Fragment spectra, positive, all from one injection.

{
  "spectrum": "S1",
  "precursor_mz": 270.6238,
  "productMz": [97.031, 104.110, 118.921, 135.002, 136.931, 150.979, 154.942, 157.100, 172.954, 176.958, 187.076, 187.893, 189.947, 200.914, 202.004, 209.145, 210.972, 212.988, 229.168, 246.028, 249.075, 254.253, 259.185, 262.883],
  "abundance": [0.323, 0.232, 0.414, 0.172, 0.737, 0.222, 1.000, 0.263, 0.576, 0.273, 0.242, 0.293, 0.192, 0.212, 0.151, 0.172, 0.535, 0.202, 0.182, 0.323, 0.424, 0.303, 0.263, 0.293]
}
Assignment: Likely inorganic or metal-containing ion. A better scan would help confirm this. Retention time: 8.2 min.

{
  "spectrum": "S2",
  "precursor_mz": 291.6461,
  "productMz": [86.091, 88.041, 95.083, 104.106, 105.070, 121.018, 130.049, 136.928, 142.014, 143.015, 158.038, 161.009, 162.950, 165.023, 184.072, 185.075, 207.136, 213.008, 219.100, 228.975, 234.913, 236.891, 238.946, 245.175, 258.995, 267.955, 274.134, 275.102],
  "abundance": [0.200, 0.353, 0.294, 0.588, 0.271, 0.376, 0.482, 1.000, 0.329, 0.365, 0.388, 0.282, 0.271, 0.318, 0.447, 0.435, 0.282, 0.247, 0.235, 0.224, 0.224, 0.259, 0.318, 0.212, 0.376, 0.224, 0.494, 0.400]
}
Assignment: Not annotated. Retention time: 8.2 min.

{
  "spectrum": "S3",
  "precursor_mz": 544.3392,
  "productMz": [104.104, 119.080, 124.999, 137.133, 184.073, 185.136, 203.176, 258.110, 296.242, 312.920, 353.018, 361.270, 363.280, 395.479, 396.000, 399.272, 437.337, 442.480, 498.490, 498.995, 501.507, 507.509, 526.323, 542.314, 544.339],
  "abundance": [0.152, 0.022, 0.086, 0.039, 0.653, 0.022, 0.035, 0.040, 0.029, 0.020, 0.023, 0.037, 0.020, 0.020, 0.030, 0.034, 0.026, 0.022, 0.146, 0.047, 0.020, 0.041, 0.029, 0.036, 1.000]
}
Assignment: Tentatively the lipid LPC 20:4 (C28H50NO7P, [M+H]+). Retention time: 8.3 min.
Assigned peaks: 544.339 C28H51NO7P+ precursor | 526.323 C28H49NO6P+ | 361.270 C23H37O3+ | 184.073 C5H15NO4P+ | 124.999 C2H6O4P+

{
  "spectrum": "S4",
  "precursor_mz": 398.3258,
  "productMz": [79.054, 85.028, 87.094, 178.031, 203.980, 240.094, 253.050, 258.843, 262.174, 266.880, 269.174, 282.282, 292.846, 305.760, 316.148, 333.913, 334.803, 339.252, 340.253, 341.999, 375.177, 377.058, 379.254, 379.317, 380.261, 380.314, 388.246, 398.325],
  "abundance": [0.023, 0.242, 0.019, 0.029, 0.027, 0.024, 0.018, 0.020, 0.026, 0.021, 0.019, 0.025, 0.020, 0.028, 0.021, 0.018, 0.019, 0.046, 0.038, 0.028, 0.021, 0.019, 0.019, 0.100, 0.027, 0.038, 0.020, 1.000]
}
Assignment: Best ion formula, uncertain: C23H44NO4+. Retention time: 8.3 min.

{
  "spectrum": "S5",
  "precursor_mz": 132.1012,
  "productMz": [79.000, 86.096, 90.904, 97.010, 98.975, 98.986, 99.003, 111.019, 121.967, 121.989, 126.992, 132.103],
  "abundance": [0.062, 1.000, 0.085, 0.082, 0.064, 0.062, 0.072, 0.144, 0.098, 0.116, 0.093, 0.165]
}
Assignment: Ion C6H14NO2+, likely [M+H]+ of C6H13NO2; structure open. A better scan would help confirm this. Retention time: 8.3 min.
Candidates for C6H13NO2 [M+H]+, with the chance of each: Leucine, CC(C)CC(N)C(=O)O (26%) | Isoleucine, CCC(C)C(N)C(=O)O (5%) | none of these (69%)
Assigned peaks: 86.096 C5H12N+

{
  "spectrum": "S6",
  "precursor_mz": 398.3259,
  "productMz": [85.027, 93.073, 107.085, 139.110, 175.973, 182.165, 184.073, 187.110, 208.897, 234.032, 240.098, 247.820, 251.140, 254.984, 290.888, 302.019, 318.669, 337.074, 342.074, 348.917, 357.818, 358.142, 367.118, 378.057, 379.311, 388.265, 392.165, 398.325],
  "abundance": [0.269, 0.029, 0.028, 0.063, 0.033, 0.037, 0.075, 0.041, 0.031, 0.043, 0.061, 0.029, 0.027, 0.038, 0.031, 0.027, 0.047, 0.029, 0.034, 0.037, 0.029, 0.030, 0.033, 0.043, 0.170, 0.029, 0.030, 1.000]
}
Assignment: Best ion formula, uncertain: C23H44NO4+. Retention time: 8.3 min.

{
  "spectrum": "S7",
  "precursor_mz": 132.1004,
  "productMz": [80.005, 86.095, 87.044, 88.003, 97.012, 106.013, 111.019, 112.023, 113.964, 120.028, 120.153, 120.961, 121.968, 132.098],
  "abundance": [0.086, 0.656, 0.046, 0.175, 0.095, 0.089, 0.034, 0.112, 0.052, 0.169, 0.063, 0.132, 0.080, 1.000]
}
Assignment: Mass differences fit CH2O2 to 86.095. Retention time: 8.3 min.

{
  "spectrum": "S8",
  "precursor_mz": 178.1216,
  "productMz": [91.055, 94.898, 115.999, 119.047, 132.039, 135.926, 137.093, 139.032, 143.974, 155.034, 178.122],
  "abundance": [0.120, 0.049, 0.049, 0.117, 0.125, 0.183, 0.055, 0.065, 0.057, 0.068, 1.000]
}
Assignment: Ion formula C11H16NO+; adduct and structure open. A better scan would help confirm this. Retention time: 8.4 min.

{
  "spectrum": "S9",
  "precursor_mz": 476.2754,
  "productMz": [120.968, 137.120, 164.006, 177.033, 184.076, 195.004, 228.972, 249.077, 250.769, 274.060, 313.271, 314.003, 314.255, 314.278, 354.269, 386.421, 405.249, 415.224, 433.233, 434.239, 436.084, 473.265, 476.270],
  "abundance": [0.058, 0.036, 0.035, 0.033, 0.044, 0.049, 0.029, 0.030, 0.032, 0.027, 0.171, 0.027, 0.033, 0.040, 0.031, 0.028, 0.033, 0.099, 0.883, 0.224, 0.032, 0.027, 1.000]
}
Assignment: Ion C21H44NNaO7P+, likely [M+Na]+ of C21H44NO7P; structure open. Retention time: 8.4 min.
Assigned peaks: 476.270 C21H44NNaO7P+ precursor | 433.233 C19H39NaO7P+ | 313.271 C19H37O3+ | 164.006 C2H8NNaO4P+ | 120.968 C2H2O4P+

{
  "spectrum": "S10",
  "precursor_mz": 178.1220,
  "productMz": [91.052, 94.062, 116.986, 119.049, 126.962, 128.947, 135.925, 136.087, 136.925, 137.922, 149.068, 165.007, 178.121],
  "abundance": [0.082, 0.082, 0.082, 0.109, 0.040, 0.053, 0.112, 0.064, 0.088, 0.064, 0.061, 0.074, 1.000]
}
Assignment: Best ion formula, uncertain: C11H16NO+. Retention time: 8.4 min.

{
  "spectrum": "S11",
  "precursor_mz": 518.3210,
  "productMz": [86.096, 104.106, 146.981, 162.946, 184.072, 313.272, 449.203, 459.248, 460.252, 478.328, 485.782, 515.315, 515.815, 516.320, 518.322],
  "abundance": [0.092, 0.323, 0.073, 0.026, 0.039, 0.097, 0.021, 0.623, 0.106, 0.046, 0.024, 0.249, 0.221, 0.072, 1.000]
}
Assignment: Probably LPC 16:0, C24H50NO7P, as [M+Na]+. Retention time: 8.4 min.
Assigned peaks: 518.322 C24H50NNaO7P+ precursor | 478.328 C24H49NO6P+ | 459.248 C21H41NaO7P+ | 313.272 C19H37O3+ | 146.981 C2H5NaO4P+ | 104.106 C5H14NO+ | 86.096 C5H12N+

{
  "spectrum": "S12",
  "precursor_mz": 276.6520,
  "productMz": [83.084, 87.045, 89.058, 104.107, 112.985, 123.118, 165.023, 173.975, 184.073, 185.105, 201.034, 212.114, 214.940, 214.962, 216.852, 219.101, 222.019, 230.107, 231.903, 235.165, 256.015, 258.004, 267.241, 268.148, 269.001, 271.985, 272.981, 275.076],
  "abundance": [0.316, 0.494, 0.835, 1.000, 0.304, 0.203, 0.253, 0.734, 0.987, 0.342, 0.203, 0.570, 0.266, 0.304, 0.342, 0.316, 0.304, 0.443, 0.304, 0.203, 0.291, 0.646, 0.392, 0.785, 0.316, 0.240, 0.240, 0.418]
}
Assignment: Not annotated. Retention time: 8.4 min.

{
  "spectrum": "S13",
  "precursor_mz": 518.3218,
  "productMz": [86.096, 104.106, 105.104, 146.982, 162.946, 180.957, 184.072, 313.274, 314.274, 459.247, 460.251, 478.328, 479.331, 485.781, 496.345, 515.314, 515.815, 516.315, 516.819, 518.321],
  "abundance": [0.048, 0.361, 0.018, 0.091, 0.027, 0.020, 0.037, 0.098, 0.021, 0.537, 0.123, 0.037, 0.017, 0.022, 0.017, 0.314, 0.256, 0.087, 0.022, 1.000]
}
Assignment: Probably LPC 16:0, C24H50NO7P, as [M+Na]+. Retention time: 8.5 min.
Assigned peaks: 518.321 C24H50NNaO7P+ precursor | 459.247 C21H41NaO7P+ | 146.982 C2H5NaO4P+ | 104.106 C5H14NO+ | 86.096 C5H12N+

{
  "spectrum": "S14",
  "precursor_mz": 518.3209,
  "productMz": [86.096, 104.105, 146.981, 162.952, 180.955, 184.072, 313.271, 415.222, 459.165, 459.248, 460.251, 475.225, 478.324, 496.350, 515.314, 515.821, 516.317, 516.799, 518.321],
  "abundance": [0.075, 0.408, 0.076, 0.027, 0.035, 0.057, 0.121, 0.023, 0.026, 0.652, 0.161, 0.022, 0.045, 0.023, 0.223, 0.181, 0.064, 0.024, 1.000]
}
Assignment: Probably LPC 16:0, C24H50NO7P, as [M+Na]+. Retention time: 8.5 min.
Assigned peaks: 518.321 C24H50NNaO7P+ precursor | 459.248 C21H41NaO7P+ | 313.271 C19H37O3+ | 146.981 C2H5NaO4P+ | 104.105 C5H14NO+ | 86.096 C5H12N+

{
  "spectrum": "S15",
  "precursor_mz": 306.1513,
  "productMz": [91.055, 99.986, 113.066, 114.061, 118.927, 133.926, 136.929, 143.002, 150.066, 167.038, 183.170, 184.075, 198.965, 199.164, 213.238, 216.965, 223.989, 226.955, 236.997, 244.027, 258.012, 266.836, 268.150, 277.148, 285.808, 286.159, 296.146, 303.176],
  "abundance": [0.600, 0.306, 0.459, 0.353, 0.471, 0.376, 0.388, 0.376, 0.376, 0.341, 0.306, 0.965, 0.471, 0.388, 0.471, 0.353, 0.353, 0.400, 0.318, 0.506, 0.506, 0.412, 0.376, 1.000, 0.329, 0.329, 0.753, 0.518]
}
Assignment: No confident match or formula. Retention time: 8.5 min.

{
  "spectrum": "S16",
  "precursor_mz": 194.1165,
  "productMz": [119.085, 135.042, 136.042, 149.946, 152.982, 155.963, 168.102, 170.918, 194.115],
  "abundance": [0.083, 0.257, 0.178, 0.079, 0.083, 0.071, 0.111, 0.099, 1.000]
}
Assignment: Ion C11H16NO2+, likely [M+H]+ of C11H15NO2; structure open. Retention time: 8.5 min.

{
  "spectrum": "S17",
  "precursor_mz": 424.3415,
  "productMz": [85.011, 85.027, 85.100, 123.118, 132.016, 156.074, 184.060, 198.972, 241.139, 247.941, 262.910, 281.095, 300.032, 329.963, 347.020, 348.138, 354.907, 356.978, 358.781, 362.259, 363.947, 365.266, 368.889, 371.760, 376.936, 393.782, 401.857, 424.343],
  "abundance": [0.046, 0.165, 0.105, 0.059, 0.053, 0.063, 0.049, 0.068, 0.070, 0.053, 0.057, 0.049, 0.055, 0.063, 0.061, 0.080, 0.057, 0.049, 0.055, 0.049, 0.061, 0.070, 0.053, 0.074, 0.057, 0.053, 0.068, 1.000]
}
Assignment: Best ion formula, uncertain: C25H46NO4+. Retention time: 8.6 min.

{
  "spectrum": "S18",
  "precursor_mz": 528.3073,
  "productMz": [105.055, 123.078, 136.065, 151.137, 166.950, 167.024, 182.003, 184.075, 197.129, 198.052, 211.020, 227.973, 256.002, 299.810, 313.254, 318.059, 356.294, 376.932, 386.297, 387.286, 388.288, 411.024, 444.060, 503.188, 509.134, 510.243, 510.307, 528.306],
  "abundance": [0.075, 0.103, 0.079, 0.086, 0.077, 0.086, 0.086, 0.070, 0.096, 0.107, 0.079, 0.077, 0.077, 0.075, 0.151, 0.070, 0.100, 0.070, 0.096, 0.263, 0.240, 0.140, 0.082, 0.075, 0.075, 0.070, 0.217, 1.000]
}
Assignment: Ion formula C27H47NO7P+; adduct and structure open. A better scan would help confirm this. Retention time: 8.6 min.

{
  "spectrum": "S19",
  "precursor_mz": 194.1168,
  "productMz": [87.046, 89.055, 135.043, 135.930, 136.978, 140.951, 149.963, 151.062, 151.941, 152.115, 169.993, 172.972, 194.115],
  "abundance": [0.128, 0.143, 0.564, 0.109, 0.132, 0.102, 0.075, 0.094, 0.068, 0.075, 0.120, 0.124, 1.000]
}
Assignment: Ion C11H16NO2+, likely [M+H]+ of C11H15NO2; structure open. Retention time: 8.6 min.

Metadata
Sample origin: Mus musculus
Mass spectrometer: maXis
Sample: health: autism spectrum disorder model
Data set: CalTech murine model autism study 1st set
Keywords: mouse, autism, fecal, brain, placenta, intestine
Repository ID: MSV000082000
